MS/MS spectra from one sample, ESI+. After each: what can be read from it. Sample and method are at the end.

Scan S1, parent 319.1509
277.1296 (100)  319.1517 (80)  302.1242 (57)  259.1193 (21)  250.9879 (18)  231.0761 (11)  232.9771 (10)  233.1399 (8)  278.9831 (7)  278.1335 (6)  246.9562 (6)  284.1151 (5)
Ion formula probably C14H19N6O3+. tR 98 s.
Peak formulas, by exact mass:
319.1517: C14H19N6O3+ precursor
302.1242: C14H16N5O3+ loss of NH3
284.1151: C14H14N5O2+ loss of H2O + NH3
277.1296: C13H17N4O3+ loss of CH2N2
259.1193: C13H15N4O2+ loss of CH4N2O
233.1399: C12H17N4O+ loss of C2H2N2O2
231.0761: C12H11N2O3+ loss of C2H8N4

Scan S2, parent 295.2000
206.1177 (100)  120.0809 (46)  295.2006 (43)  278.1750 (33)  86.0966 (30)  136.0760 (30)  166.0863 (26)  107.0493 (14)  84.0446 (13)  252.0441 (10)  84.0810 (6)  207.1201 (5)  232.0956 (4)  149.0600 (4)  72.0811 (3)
Ion formula probably C16H27N2O3+. This scan alone may not settle the call. tR 89 s.
Peak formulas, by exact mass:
295.2006: C16H27N2O3+ precursor
278.1750: C16H24NO3+ loss of NH3
206.1177: C12H16NO2+ loss of C4H11NO
166.0863: C9H12NO2+
136.0760: C8H10NO+
120.0809: C8H10N+
107.0493: C7H7O+
86.0966: C5H12N+
84.0810: C5H10N+
84.0446: C4H6NO+

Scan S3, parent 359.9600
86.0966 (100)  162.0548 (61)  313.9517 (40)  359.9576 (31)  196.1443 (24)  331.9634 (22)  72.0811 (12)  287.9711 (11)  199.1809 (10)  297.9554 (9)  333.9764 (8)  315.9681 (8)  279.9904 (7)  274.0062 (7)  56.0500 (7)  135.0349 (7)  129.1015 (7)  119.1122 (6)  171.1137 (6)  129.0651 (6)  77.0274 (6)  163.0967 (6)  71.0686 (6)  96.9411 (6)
Small ions: 86.0966 C5H12N+, 72.0811 C4H10N+, 56.0500 C3H6N+. Commonly read as 86.0966 (leucine or isoleucine immonium), though other structures fit. tR 89 s.

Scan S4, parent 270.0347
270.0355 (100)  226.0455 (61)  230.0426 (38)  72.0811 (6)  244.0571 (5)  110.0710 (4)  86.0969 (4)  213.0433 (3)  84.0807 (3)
Candidate ion formulas, none certain: C5H14NNaO8P+, score 0.65. The first would be C5H14NO8P as [M+Na]+. If C5H14NNaO8P+: fragment formulas: 230.0426 C5H13NO7P+, 226.0455 C4H14NNaO6P+, 84.0807 C5H10N+, 72.0811 C4H10N+. Mass differences fit CO2 to 226.0455. tR 100 s.

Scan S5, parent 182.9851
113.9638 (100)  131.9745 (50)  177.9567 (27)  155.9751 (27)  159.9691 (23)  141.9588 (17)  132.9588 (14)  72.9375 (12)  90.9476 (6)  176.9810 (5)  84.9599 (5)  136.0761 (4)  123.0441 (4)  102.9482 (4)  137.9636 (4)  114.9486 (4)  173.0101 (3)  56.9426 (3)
Likely inorganic or metal-containing ion. tR 105 s.

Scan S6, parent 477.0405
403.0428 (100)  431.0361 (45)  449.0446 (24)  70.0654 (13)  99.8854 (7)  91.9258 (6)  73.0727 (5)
Candidate ion formulas, none certain: C19H13N2O13+, score 0.83. If C19H13N2O13+: main product ions: 449.0446 C18H13N2O12+, 431.0361 C18H11N2O11+, 403.0428 C17H11N2O10+. Mass differences fit CH2O2 to 431.0361. tR 93 s.

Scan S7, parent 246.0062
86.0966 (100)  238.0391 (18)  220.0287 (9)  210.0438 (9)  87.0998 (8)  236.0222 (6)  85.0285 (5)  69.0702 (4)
Small ions: 85.0285 C4H5O2+. tR 94 s.

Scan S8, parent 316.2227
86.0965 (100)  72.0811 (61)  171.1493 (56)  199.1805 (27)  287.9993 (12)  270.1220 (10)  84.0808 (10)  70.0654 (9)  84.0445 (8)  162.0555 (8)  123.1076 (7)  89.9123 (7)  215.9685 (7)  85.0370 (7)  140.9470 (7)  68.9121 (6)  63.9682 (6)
C15H30N3O4+; most likely C15H29N3O4 as [M+H]+. No structure assigned. This scan alone may not settle the call. tR 103 s.
Peak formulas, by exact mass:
199.1805: C11H23N2O+
171.1493: C9H19N2O+
162.0555: C9H8NO2+
86.0965: C5H12N+
84.0808: C5H10N+
84.0445: C4H6NO+
72.0811: C4H10N+
70.0654: C4H8N+

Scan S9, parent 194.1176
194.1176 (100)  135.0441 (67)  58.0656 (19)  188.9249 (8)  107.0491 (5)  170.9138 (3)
[M]+ of C11H16NO2; best candidate, uncertain: (4-carboxyphenyl)methyl-trimethylazanium, C[N+](C)(C)Cc1ccc(C(=O)O)cc1. tR 92 s.
Peak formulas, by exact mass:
194.1176: C11H16NO2+ precursor
135.0441: C8H7O2+ loss of C3H9N
107.0491: C7H7O+ loss of C4H9NO
58.0656: C3H8N+
Structure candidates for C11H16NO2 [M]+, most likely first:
(4-carboxyphenyl)methyl-trimethylazanium, C[N+](C)(C)Cc1ccc(C(=O)O)cc1: 0.57
(3-carboxyphenyl)methyl-trimethylazanium, C[N+](C)(C)Cc1cccc(C(=O)O)c1: 0.06
not listed: 0.37

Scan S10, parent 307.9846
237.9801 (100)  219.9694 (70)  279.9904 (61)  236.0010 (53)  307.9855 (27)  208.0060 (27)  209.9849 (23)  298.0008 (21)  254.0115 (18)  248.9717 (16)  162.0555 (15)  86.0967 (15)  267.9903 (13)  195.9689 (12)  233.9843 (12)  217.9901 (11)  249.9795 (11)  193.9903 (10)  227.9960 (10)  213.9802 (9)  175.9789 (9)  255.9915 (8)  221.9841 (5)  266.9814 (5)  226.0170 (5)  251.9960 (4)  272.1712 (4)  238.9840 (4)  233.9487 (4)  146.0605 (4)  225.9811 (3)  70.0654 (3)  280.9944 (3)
Probably not a sample metabolite as such: iron adduct ion, FeC11H10NO6+. tR 88 s.

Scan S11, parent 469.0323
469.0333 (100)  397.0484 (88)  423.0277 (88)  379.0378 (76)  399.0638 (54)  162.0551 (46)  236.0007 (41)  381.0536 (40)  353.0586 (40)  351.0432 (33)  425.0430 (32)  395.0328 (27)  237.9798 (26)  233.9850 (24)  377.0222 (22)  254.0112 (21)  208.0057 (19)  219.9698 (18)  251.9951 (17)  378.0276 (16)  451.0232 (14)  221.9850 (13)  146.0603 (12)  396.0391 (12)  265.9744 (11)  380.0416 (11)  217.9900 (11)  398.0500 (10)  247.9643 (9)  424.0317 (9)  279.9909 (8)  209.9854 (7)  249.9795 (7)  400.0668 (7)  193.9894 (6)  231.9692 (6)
Candidate ion formulas, none certain: C18H11F2N2O11+, score 0.47; C15H12F3N2O12+, score 0.20; C21H13N2O9S+, score 0.15. Mass differences fit H2O to 451.0232, CO2 to 425.0430, CH2O2 to 423.0277, C2H2O3 to 395.0328. tR 90 s.

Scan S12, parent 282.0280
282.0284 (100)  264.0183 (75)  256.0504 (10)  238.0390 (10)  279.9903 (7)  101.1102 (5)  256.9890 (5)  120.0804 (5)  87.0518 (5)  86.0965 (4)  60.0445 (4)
Candidate ion formulas, none certain: C8H12NO8S+, score 0.77. The first would be C8H11NO8S as [M+H]+. If C8H12NO8S+: main product ions: 264.0183 C8H10NO7S+, 238.0390 C7H12NO6S+, 86.0965 C5H12N+, 60.0445 C2H6NO+. Mass differences fit H2O to 264.0183, CO2 to 238.0390. tR 88 s.

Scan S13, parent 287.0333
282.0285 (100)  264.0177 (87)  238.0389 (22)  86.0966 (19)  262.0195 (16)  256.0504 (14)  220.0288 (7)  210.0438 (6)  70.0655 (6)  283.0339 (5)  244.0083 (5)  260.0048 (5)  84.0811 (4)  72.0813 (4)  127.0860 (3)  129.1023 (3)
Small ions: 86.0966 C5H12N+, 70.0655 C4H8N+. Commonly read as 86.0966 (leucine or isoleucine immonium), though other structures fit. tR 89 s.

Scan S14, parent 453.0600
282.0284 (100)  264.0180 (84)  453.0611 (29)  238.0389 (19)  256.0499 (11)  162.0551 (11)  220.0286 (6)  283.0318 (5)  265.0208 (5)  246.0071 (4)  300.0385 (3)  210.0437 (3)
Candidate ion formulas, none certain: C18H17N2O10S+, score 0.88. The first would be C18H16N2O10S as [M+H]+. If C18H17N2O10S+: fragments: 282.0284 C8H12NO8S+, 264.0180 C8H10NO7S+, 246.0071 C8H8NO6S+, 220.0286 C7H10NO5S+, 162.0551 C9H8NO2+. tR 90 s.

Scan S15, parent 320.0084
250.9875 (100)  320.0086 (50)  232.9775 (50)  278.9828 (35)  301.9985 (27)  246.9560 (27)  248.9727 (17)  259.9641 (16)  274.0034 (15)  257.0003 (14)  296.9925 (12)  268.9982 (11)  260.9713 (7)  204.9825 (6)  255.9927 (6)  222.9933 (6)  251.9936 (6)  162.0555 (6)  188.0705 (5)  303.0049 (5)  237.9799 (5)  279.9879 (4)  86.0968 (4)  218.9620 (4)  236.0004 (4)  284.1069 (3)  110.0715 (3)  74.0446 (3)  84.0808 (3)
Candidate ion formulas, none certain: C12H12Cl2NO5+, score 0.69. The first would be C12H11Cl2NO5 as [M+H]+. If C12H12Cl2NO5+: peaks explained: 301.9985 C12H10Cl2NO4+, 278.9828 C10H9Cl2O5+, 274.0034 C11H10Cl2NO3+, 260.9713 C10H7Cl2O4+, 255.9927 C11H8Cl2NO2+, 250.9875 C9H9Cl2O4+, 248.9727 C9H7Cl2O4+, 246.9560 C9H5Cl2O4+, 232.9775 C9H7Cl2O3+, 222.9933 C8H9Cl2O3+, 218.9620 C8H5Cl2O3+, 204.9825 C8H7Cl2O2+, 188.0705 C11H10NO2+, 162.0555 C9H8NO2+. Mass differences fit H2O to 301.9985, CH2O2 to 274.0034. tR 92 s.

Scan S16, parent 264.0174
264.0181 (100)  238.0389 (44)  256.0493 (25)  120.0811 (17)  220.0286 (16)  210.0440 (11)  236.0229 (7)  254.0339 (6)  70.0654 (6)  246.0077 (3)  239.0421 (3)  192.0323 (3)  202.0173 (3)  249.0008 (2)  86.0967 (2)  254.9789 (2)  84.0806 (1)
Mass differences fit CO to 236.0229, CO2 to 220.0286. Small ions: 70.0654 C4H8N+. tR 89 s.

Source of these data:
Sample origin: Mus musculus
Instrument: Q Exactive
This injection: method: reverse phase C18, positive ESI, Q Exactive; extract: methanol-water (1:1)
Title: ABX 3D Mouse Plates 1-16
